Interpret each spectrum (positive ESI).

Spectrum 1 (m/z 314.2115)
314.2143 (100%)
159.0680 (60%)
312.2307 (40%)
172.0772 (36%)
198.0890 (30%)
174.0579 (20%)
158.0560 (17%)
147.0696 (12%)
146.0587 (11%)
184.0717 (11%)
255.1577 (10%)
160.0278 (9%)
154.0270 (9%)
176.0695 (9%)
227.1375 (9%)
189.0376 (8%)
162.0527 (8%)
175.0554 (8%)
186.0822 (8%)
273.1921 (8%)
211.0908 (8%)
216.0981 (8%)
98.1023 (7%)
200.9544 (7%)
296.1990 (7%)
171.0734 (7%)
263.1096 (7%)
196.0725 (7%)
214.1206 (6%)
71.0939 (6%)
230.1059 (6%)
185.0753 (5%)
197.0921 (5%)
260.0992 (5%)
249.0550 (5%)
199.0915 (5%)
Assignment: Ion formula probably C20H28NO2+. RT 290 s.

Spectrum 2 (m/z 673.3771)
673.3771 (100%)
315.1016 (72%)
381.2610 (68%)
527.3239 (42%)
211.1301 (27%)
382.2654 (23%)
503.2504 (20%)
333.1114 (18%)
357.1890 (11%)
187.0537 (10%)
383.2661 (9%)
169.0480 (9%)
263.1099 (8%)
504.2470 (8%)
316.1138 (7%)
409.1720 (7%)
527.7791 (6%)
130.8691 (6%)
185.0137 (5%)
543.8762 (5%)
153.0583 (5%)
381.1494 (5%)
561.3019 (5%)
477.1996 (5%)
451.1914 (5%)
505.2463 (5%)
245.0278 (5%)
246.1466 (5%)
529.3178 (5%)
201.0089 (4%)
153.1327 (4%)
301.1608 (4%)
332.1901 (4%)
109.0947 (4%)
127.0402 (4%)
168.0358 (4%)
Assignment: [M+Na]+ of C32H58O13; a weak lead is Rha-Rha-C10-C10, CCCCCCCC(CC(=O)O)OC(=O)CC(CCCCCCC)OC1OC(C)C(O)C(O)C1OC1OC(C)C(O)C(O)C1O or something close to it. Class: Fatty Acyls. Confidence 0.63. RT 296 s.
Possible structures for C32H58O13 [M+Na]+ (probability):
- Rha-Rha-C10-C10, CCCCCCCC(CC(=O)O)OC(=O)CC(CCCCCCC)OC1OC(C)C(O)C(O)C1OC1OC(C)C(O)C(O)C1O, p=63%
- CCCCCCCC(CC(=O)O)OC(=O)CC(CCCCCCC)OC1OC(C)C(O)C(OC2OC(C)C(O)C(O)C2O)C1O, p=6%
- CCCCCCCC(CC(=O)O)OC(=O)CC(CCCCCCC)OC1(OC2OC(C)C(O)C(O)C2O)COC(C)C(O)C1O, p=5%
- CCCCCC(C)C(CC(=O)O)OC(=O)CC(OC1OC(C)C(O)C(O)C1OC1OC(C)C(O)C(O)C1O)C(C)CCCCC, p=4%
- something else, p=22%
Peaks:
- 673.3771 C32H58NaO13+ (precursor)
- 381.1494 C17H26NaO8+
- 211.1301 C10H20NaO3+
- 127.0402 C6H7O3+

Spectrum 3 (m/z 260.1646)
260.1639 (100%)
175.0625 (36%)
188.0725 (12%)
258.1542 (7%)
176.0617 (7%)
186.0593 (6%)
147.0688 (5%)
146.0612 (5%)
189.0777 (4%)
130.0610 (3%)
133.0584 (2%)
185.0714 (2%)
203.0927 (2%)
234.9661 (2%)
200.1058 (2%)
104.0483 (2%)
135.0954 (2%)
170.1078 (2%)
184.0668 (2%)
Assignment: Ion C16H22NO2+, likely [M+H]+ of C16H21NO2; structure open. Confidence 0.77. RT 296 s.
Possible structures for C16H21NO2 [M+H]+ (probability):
- 2-heptyl-3-hydroxy-4(1H)-Quinolone, CCCCCCCc1nc2ccccc2c(O)c1O, p=38%
- something else, p=62%
Peaks:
- 260.1639 C16H22NO2+ (precursor)
- 200.1058 C13H14NO+ (C3H8O lost)
- 188.0725 C11H10NO2+ (C5H12 lost)
- 146.0612 C9H8NO+
- 104.0483 C7H6N+

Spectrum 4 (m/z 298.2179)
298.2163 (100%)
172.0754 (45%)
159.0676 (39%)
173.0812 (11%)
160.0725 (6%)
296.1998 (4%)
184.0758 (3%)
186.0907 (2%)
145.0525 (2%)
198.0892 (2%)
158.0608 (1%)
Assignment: [M+H]+ of C20H27NO; a weak lead is CCCCCCCCC=CCc1cc(=O)c2ccccc2[nH]1 or something close to it. Confidence 0.53. RT 279 s.
Possible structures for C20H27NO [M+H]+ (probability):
- CCCCCCCCC=CCc1cc(=O)c2ccccc2[nH]1, p=53%
- 2-[(E)-dec-1-enyl]-1-methylquinolin-4-one, CCCCCCCCC=Cc1cc(=O)c2ccccc2n1C, p=6%
- 2-octyl-1-prop-1-enylquinolin-4-one, CC=Cn1c(CCCCCCCC)cc(=O)c2ccccc21, p=4%
- something else, p=37%
Peaks:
- 298.2163 C20H28NO+ (precursor)
- 198.0892 C13H12NO+
- 186.0907 C12H12NO+
- 184.0758 C12H10NO+
- 172.0754 C11H10NO+

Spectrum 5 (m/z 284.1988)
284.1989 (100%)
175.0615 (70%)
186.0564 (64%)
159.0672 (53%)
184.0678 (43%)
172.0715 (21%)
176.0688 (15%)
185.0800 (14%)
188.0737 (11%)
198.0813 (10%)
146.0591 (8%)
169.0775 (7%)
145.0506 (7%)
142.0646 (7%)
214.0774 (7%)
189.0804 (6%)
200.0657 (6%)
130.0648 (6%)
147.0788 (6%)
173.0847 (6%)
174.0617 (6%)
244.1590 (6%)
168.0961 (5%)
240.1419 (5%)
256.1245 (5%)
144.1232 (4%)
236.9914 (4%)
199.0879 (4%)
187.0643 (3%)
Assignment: Ion formula probably C19H26NO+. A better scan would help confirm this. Some main peaks are unassigned, so the spectrum may be mixed. RT 277 s.

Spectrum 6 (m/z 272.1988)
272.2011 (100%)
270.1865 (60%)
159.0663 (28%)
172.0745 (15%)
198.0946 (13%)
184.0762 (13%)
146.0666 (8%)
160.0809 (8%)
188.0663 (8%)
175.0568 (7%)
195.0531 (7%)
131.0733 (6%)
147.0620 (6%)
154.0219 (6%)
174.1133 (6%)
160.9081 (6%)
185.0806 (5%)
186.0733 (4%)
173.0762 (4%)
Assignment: Probably not a sample metabolite as such: magnesium adduct ion, MgC13H27N3Na+. A better scan would help confirm this. Confidence 0.67. RT 297 s.

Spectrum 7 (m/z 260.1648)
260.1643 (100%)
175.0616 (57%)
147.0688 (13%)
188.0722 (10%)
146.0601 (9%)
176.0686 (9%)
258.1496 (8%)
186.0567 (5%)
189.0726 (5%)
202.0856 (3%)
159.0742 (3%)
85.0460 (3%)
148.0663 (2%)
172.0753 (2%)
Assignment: Ion C16H22NO2+, likely [M+H]+ of C16H21NO2; structure open. Confidence 0.79. RT 288 s.
Possible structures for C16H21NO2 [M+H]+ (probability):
- 2-heptyl-3-hydroxy-4(1H)-Quinolone, CCCCCCCc1nc2ccccc2c(O)c1O, p=39%
- something else, p=61%
Peaks:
- 260.1643 C16H22NO2+ (precursor)
- 202.0856 C12H12NO2+ (C4H10 lost)
- 188.0722 C11H10NO2+ (C5H12 lost)
- 176.0686 C10H10NO2+ (C6H12 lost)
- 146.0601 C9H8NO+

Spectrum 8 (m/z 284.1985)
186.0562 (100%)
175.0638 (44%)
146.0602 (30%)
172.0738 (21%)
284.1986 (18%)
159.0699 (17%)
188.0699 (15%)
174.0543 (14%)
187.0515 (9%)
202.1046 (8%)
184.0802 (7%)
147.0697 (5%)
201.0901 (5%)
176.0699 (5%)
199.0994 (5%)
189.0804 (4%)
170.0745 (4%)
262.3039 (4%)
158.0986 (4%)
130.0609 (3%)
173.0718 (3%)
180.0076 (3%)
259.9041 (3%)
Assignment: Probably not a sample metabolite as such: calcium adduct ion, CaC13H30N3O+. Confidence 0.91. RT 288 s.

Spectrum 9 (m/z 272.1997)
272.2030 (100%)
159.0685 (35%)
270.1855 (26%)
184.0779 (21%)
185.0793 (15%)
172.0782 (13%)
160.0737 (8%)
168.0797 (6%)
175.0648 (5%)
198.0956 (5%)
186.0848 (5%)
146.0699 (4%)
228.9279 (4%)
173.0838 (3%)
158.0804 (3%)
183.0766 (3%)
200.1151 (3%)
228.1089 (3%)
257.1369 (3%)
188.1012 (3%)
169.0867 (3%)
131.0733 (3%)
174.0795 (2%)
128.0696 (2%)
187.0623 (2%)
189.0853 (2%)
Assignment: Ion formula probably C18H26NO+. A better scan would help confirm this. RT 288 s.

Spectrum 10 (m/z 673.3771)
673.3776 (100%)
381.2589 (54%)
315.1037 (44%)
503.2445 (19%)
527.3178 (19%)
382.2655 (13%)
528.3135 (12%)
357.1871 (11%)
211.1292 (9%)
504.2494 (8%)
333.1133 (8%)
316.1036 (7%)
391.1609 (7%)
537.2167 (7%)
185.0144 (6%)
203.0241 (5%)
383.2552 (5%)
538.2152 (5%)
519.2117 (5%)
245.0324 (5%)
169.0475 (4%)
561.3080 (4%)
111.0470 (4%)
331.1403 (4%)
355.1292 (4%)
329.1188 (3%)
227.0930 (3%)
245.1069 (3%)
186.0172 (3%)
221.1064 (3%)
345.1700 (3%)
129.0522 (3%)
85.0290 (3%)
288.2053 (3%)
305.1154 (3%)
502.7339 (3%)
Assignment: [M+Na]+ of C32H58O13; a weak lead is Rha-Rha-C10-C10, CCCCCCCC(CC(=O)O)OC(=O)CC(CCCCCCC)OC1OC(C)C(O)C(O)C1OC1OC(C)C(O)C(O)C1O or something close to it. Class: Fatty Acyls. Confidence 0.62. RT 294 s.
Possible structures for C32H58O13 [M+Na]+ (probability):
- Rha-Rha-C10-C10, CCCCCCCC(CC(=O)O)OC(=O)CC(CCCCCCC)OC1OC(C)C(O)C(O)C1OC1OC(C)C(O)C(O)C1O, p=62%
- CCCCCCCC(CC(=O)O)OC(=O)CC(CCCCCCC)OC1OC(C)C(O)C(OC2OC(C)C(O)C(O)C2O)C1O, p=6%
- CCCCCCCC(CC(=O)O)OC(=O)CC(CCCCCCC)OC1(OC2OC(C)C(O)C(O)C2O)COC(C)C(O)C1O, p=5%
- CCCCCC(C)C(CC(=O)O)OC(=O)CC(OC1OC(C)C(O)C(O)C1OC1OC(C)C(O)C(O)C1O)C(C)CCCCC, p=4%
- something else, p=23%
Peaks:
- 673.3776 C32H58NaO13+ (precursor)
- 527.3178 C26H48NaO9+
- 331.1403 C15H23O8+
- 227.0930 C11H15O5+
- 211.1292 C10H20NaO3+
- 129.0522 C4H10NaO3+
- 85.0290 C4H5O2+

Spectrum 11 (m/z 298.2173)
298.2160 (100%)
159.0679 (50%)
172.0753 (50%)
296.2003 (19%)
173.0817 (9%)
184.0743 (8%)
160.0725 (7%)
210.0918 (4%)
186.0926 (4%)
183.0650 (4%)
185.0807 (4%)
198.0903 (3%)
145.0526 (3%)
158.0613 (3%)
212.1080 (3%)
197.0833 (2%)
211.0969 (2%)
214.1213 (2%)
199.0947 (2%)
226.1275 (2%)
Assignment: [M+H]+ of C20H27NO; a weak lead is CCCCCCCCC=CCc1cc(=O)c2ccccc2[nH]1 or something close to it. Class: Quinolines and derivatives. Confidence 0.51. RT 281 s.
Possible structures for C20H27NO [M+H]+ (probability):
- CCCCCCCCC=CCc1cc(=O)c2ccccc2[nH]1, p=51%
- 2-[(E)-dec-1-enyl]-1-methylquinolin-4-one, CCCCCCCCC=Cc1cc(=O)c2ccccc2n1C, p=6%
- 2-octyl-1-prop-1-enylquinolin-4-one, CC=Cn1c(CCCCCCCC)cc(=O)c2ccccc21, p=4%
- something else, p=39%
Peaks:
- 298.2160 C20H28NO+ (precursor)
- 212.1080 C14H14NO+ (C6H14 lost)
- 198.0903 C13H12NO+
- 186.0926 C12H12NO+
- 184.0743 C12H10NO+
- 172.0753 C11H10NO+
- 158.0613 C10H8NO+

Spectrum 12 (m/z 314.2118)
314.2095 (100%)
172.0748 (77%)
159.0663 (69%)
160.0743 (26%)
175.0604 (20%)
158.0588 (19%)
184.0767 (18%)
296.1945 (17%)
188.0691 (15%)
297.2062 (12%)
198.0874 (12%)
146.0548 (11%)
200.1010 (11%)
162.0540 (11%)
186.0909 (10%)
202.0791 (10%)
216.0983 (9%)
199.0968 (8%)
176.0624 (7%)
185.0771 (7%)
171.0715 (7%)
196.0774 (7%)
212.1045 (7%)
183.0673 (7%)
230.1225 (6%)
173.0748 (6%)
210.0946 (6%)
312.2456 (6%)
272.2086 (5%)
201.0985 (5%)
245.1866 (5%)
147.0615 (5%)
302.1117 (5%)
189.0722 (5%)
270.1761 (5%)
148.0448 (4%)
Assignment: Ion C20H28NO2+, likely [M+H]+ of C20H27NO2; structure open. Class: Quinolines and derivatives. Confidence 0.88. RT 281 s.
Possible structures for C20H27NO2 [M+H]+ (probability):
- 2-((Z)-undec-4'-enyl)-4-hydroxyquinoline N-oxide, CCCCCCC=CCCCc1cc(O)c2ccccc2[n+]1[O-], p=30%
- something else, p=70%
Peaks:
- 314.2095 C20H28NO2+ (precursor)
- 212.1045 C14H14NO+
- 188.0691 C11H10NO2+
- 186.0909 C12H12NO+
- 184.0767 C12H10NO+
- 172.0748 C11H10NO+
- 162.0540 C9H8NO2+
- 160.0743 C10H10NO+
- 158.0588 C10H8NO+

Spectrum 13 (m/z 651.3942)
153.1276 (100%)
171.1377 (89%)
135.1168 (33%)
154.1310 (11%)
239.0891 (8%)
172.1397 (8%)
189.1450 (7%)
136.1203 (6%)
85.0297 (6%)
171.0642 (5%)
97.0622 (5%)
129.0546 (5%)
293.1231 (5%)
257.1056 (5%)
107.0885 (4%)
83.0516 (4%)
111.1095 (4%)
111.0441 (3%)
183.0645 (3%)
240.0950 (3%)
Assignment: [M+H]+ of C32H58O13; a weak lead is Rha-Rha-C10-C10, CCCCCCCC(CC(=O)O)OC(=O)CC(CCCCCCC)OC1OC(C)C(O)C(O)C1OC1OC(C)C(O)C(O)C1O or something close to it. Class: Fatty Acyls. Confidence 0.62. RT 294 s.
Possible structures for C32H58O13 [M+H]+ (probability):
- Rha-Rha-C10-C10, CCCCCCCC(CC(=O)O)OC(=O)CC(CCCCCCC)OC1OC(C)C(O)C(O)C1OC1OC(C)C(O)C(O)C1O, p=62%
- CCCCCCCC(CC(=O)O)OC(=O)CC(CCCCCCC)OC1OC(C)C(O)C(OC2OC(C)C(O)C(O)C2O)C1O, p=12%
- something else, p=26%
Peaks:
- 293.1231 C12H21O8+
- 239.0891 C12H15O5+
- 171.1377 C10H19O2+
- 171.0642 C8H11O4+
- 153.1276 C10H17O+
- 135.1168 C10H15+
- 129.0546 C6H9O3+
- 85.0297 C4H5O2+

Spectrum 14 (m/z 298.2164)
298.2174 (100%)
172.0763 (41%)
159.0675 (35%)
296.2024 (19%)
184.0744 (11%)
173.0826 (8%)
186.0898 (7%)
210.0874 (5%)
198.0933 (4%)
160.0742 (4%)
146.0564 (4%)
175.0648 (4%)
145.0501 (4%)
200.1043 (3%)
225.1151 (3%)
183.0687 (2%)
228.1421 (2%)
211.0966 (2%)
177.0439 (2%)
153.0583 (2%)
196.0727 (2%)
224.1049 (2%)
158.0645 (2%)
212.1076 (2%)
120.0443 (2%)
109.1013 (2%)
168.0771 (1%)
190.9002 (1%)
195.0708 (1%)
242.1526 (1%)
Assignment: [M+H]+ of C20H27NO; a weak lead is CCCCCCCCC=CCc1cc(=O)c2ccccc2[nH]1 or something close to it. Class: Quinolines and derivatives. Confidence 0.64. RT 287 s.
Possible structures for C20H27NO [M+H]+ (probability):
- CCCCCCCCC=CCc1cc(=O)c2ccccc2[nH]1, p=50%
- 2-[(E)-dec-1-enyl]-1-methylquinolin-4-one, CCCCCCCCC=Cc1cc(=O)c2ccccc2n1C, p=6%
- 2-octyl-1-prop-1-enylquinolin-4-one, CC=Cn1c(CCCCCCCC)cc(=O)c2ccccc21, p=4%
- something else, p=40%
Peaks:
- 298.2174 C20H28NO+ (precursor)
- 212.1076 C14H14NO+ (C6H14 lost)
- 198.0933 C13H12NO+
- 186.0898 C12H12NO+
- 184.0744 C12H10NO+
- 172.0763 C11H10NO+
- 160.0742 C10H10NO+
- 120.0443 C7H6NO+

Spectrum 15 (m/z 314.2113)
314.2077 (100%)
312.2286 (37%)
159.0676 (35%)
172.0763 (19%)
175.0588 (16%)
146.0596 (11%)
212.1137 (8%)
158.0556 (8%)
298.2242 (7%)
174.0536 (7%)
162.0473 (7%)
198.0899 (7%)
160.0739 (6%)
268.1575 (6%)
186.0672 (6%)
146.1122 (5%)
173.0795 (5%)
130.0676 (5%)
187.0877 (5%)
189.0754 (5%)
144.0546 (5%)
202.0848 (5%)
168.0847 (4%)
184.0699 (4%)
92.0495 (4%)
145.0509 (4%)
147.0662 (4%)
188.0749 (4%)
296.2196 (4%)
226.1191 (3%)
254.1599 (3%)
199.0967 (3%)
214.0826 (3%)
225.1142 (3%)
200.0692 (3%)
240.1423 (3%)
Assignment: Ion C20H28NO2+, likely [M+H]+ of C20H27NO2; structure open. RT 292 s.

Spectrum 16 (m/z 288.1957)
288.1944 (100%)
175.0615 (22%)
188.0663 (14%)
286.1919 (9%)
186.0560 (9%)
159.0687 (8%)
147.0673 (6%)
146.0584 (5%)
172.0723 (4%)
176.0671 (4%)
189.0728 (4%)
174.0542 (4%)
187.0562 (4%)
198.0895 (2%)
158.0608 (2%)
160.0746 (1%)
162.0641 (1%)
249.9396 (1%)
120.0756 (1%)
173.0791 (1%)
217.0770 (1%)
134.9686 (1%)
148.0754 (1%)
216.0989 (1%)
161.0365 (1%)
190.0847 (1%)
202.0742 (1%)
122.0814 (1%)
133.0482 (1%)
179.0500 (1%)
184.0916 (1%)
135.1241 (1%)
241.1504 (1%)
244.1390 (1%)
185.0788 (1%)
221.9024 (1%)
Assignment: The ion is C18H26NO2+. RT 277 s.

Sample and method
Sample origin: Pseudomonas aeruginosa
Instrument: microTOF LC
Study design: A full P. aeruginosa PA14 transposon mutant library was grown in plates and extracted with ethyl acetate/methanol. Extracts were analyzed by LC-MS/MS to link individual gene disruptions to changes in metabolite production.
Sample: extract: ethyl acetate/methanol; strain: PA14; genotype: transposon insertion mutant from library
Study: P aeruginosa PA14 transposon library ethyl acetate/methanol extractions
